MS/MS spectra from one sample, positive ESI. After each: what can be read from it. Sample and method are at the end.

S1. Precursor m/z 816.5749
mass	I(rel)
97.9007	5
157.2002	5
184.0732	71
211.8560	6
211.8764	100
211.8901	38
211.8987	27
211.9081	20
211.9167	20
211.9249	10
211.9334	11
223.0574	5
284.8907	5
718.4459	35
Tentative composition C44H83NO10P+. This spectrum alone may not be enough to confirm it. Some main peaks are unassigned, so the spectrum may be mixed. RT = 748 s

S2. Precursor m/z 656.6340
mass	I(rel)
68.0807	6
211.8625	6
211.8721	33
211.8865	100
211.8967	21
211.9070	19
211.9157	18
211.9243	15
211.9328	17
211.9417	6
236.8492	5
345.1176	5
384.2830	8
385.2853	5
Likely inorganic or metal-containing ion. RT = 760 s

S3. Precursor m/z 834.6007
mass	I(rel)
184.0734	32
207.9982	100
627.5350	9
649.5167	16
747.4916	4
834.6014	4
Tentative composition C48H85NO8P+. RT = 768 s

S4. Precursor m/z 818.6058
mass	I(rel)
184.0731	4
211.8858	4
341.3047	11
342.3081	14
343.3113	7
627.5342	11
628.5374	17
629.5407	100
Tentative composition C48H85NO7P+. RT = 774 s

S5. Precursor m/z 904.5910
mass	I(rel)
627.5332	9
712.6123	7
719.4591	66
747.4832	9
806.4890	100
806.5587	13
Tentative composition C47H87NO13P+. RT = 775 s

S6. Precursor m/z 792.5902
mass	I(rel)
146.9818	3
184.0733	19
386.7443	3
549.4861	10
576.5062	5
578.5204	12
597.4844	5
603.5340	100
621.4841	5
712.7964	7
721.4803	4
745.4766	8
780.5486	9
A weak lead: PC O-38:6, C46H82NO7P, [M+H]+. RT = 777 s.
Annotated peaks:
- 597.4844: C32H70O7P+
- 603.5340: C39H71O4+
- 621.4841: C34H70O7P+

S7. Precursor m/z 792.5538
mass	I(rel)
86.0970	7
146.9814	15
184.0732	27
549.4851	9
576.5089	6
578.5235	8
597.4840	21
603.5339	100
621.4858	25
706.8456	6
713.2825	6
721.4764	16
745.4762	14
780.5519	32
Tentative composition C45H79NO8P+. RT = 779 s.
Annotated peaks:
- 86.0970: C5H12N+
- 603.5339: C39H71O4+
- 621.4858: C34H70O7P+

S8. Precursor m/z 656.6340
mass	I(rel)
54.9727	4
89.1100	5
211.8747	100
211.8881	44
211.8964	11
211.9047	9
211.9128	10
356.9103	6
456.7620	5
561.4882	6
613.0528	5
Likely inorganic or metal-containing ion. RT = 783 s

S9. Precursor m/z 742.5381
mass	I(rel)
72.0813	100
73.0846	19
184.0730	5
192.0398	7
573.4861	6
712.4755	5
[M+H]+ of C41H76NO8P; a weak lead is CCCCCCCCC=CCC=CCC=CCCCC(=O)OC(COC(=O)CCCCCCCCCCCCC)COP(=O)(O)OCCN(C)C or something close to it. Class: Glycerophospholipids. This scan alone may not settle the call. RT = 788 s.
Annotated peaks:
- 72.0813: C4H10N+

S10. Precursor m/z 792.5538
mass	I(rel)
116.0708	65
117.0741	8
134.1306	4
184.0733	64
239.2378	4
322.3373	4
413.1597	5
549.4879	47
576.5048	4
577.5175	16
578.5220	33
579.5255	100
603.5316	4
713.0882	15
Tentative composition C45H79NO8P+. RT = 799 s.
Annotated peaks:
- 116.0708: C5H10NO2+
- 239.2378: C16H31O+
- 549.4879: C35H65O4+

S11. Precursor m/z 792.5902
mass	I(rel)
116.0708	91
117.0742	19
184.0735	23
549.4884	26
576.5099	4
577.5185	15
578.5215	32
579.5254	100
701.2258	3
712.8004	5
A weak lead: PC 38:4, C46H84NO8P, [M+H-H2O]+. RT = 803 s.
Annotated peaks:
- 116.0708: C5H10NO2+
- 549.4884: C35H65O4+
- 577.5185: C37H69O4+

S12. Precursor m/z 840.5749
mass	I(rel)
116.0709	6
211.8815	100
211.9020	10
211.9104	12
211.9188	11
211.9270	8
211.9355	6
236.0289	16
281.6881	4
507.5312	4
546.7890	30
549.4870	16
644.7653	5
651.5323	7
Tentative composition C46H83NO10P+. This scan alone may not settle the call. Some main peaks are unassigned, so the spectrum may be mixed. RT = 805 s

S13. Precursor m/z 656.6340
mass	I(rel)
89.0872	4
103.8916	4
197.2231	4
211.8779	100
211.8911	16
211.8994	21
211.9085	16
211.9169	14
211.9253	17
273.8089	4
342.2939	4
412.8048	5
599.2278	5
Likely inorganic or metal-containing ion. RT = 807 s

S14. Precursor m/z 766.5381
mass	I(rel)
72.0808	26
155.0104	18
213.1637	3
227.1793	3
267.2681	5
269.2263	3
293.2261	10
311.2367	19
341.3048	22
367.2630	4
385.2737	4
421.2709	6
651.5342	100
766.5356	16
Tentative composition C43H77NO8P+. Class: Glycerophospholipids. RT = 811 s.
Annotated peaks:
- 155.0104: C3H8O5P+
- 267.2681: C18H35O+
- 293.2261: C22H29+
- 311.2367: C22H31O+
- 341.3048: C21H41O3+
- 367.2630: C25H35O2+
- 385.2737: C25H37O3+
- 421.2709: C21H42O6P+
- 651.5342: C39H74NO4P+•
- 766.5356: precursor

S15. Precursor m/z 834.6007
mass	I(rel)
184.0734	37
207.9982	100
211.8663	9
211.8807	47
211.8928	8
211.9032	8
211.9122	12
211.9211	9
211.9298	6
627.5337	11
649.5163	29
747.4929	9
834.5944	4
The ion is C48H85NO8P+. This scan alone may not settle the call. RT = 817 s

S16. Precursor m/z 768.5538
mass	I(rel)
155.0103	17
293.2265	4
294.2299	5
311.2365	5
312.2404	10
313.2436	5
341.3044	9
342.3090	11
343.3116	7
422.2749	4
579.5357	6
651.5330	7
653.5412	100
The ion is C43H79NO8P+. This scan alone may not settle the call. RT = 818 s

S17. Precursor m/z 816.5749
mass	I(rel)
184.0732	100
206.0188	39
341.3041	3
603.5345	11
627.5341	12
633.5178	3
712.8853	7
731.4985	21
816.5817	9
Likely the lipid PS 38:2 (C44H82NO10P, [M+H]+). RT = 824 s.
Annotated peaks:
- 603.5345: C39H71O4+
- 627.5341: C41H71O4+
- 816.5817: precursor

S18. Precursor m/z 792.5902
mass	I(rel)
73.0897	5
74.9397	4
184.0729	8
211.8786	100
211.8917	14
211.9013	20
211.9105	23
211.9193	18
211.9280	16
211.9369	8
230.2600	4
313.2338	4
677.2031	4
Tentative composition C46H83NO7P+. Some main peaks are unassigned, so the spectrum may be mixed. RT = 829 s

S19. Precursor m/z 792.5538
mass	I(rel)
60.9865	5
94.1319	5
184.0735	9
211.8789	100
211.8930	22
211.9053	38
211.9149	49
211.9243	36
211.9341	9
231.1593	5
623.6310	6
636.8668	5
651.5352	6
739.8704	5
Tentative composition C45H79NO8P+. This scan alone may not settle the call. Some main peaks are unassigned, so the spectrum may be mixed. RT = 837 s

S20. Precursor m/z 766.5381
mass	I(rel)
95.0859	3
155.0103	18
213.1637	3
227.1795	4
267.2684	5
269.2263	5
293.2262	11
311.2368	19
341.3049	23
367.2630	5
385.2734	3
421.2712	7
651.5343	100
Tentative composition C43H77NO8P+. Class: Glycerophospholipids. RT = 843 s.
Annotated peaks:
- 155.0103: C3H8O5P+
- 267.2684: C18H35O+
- 269.2263: C20H29+
- 293.2262: C22H29+
- 311.2368: C22H31O+
- 341.3049: C21H41O3+
- 367.2630: C25H35O2+
- 421.2712: C21H42O6P+
- 651.5343: C39H74NO4P+•

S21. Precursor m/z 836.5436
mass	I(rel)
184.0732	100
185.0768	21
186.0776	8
Ion C46H79NO10P+, likely [M+H]+ of C46H78NO10P; structure open. Class: Glycerophospholipids. RT = 849 s

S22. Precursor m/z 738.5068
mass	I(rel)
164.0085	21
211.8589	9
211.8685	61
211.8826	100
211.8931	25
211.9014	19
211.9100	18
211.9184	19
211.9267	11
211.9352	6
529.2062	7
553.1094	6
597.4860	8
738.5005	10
Tentative composition C41H73NO8P+. Some main peaks are unassigned, so the spectrum may be mixed. RT = 855 s

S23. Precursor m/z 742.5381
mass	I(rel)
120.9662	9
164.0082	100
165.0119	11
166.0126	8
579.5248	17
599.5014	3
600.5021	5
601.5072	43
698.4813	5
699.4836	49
Tentative composition C41H77NO8P+. This spectrum alone may not be enough to confirm it. RT = 878 s

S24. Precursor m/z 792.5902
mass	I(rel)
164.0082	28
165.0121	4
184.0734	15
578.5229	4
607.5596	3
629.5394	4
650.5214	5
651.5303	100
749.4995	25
Tentative composition C46H83NO7P+. RT = 881 s

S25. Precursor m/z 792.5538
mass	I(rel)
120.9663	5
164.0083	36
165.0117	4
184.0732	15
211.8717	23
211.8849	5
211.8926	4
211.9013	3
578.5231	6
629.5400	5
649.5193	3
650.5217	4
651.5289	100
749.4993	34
Tentative composition C45H79NO8P+. This scan alone may not settle the call. RT = 883 s.
Annotated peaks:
- 749.4993: C42H72NO8P+•

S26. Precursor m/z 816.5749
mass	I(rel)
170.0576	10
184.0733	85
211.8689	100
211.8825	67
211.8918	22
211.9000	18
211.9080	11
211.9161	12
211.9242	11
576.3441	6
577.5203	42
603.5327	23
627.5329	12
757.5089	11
Tentative composition C44H83NO10P+. Some main peaks are unassigned, so the spectrum may be mixed. RT = 887 s

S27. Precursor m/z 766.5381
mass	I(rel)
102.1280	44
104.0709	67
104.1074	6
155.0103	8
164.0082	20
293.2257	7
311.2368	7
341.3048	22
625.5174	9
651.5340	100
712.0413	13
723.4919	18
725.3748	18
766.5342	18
Tentative composition C43H77NO8P+. RT = 903 s.
Annotated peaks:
- 102.1280: C6H16N+
- 104.0709: C4H10NO2+
- 104.1074: C5H14NO+
- 155.0103: C3H8O5P+
- 293.2257: C22H29+
- 311.2368: C22H31O+
- 341.3048: C21H41O3+
- 651.5340: C39H74NO4P+•
- 766.5342: precursor

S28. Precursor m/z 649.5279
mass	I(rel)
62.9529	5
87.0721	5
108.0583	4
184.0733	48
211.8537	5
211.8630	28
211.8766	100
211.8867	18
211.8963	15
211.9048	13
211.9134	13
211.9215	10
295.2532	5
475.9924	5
Tentative composition C35H74N2O6P+. This scan alone may not settle the call. Some main peaks are unassigned, so the spectrum may be mixed. RT = 924 s

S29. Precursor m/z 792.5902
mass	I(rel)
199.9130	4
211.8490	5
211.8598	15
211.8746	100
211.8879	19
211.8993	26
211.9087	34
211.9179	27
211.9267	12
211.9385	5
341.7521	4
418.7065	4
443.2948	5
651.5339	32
Tentative composition C46H83NO7P+. Some main peaks are unassigned, so the spectrum may be mixed. RT = 942 s

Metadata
Species: Saccharomyces cerevisiae
Acquired on: Q Exactive
Study design: Targeted lipidomics validation of LipidCreator transition lists in a yeast lipid matrix. Target lipids were spiked into Saccharomyces cerevisiae extract alongside decoy lipids to assess true and false identifications. No experimental group comparison is designed.
Run details: method: LC-MS PRM, Q Exactive HF, C18 reverse phase; material: yeast lipid extract spiked with target lipid standards
Study: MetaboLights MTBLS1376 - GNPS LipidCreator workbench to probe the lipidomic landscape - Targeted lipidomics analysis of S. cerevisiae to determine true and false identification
Keywords: GNPS Metabolomics MetaboLights
